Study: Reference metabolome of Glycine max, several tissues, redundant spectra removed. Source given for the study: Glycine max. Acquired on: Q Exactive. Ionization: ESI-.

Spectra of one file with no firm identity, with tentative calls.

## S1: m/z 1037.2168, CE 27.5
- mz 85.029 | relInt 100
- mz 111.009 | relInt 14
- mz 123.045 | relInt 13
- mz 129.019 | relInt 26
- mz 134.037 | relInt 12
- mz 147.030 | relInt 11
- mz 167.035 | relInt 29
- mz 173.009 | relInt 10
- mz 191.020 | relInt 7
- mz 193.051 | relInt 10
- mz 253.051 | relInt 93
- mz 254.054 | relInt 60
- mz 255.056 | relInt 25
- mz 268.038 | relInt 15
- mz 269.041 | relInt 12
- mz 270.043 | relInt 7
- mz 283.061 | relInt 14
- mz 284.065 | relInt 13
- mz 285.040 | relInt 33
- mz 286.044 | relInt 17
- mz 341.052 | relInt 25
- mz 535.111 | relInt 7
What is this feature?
Fragments with one fitting formula: 129.019 C5H5O4-, 111.009 C5H3O3-, 85.029 C4H5O2-.

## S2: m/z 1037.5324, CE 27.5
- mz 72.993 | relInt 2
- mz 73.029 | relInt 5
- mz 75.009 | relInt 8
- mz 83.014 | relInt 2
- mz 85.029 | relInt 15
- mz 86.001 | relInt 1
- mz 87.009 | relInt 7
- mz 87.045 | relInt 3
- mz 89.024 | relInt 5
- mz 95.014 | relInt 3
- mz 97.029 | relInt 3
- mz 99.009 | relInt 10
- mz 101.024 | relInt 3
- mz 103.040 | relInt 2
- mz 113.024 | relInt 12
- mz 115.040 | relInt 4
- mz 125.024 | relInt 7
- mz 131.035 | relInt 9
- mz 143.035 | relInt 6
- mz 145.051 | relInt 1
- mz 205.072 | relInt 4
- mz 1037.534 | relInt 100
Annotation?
Tentatively 3-Rha(1-2)Ara(1-2)GluA-22-DDMP Soyasaponenol B (NMR), CC1=C(O)C(=O)CC(OC2CC(C)(C)CC3C4=CCC5C6(C)CCC(OC7OC(C(=O)O)C(O)C(O)C7OC7OCC(O)C(O)C7OC7OC(C)C(O)C(O)C7O)C(C)(CO)C6CCC5(C)C4(C)CCC23C)O1 or a related isomer (C53H82O20, [M-H]-).
Structure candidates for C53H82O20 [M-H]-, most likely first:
- 3-Rha(1-2)Ara(1-2)GluA-22-DDMP Soyasaponenol B (NMR), CC1=C(O)C(=O)CC(OC2CC(C)(C)CC3C4=CCC5C6(C)CCC(OC7OC(C(=O)O)C(O)C(O)C7OC7OCC(O)C(O)C7OC7OC(C)C(O)C(O)C7O)C(C)(CO)C6CCC5(C)C4(C)CCC23C)O1: 0.16
- Cc1c(CCC(C)COC2OC(CO)C(O)C(O)C2O)ccc2c1C1(C)CCC3C(CC=C4CC(OC5OC(CO)C(O)C(OC6OC(C)C(O)C(O)C6O)C5OC5OC(C)C(O)C(O)C5O)CCC43C)C1C2: 0.06
- something else: 0.78

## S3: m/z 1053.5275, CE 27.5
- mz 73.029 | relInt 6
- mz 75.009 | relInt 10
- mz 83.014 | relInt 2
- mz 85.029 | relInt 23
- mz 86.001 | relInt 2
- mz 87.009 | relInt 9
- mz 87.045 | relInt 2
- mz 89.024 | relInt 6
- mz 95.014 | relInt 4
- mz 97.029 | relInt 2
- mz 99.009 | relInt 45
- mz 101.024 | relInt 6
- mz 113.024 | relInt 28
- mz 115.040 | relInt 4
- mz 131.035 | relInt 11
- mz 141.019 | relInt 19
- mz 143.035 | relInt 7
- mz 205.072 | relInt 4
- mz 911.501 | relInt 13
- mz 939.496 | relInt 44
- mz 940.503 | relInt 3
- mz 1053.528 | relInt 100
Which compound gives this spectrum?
Ion formula probably C53H81O21-.
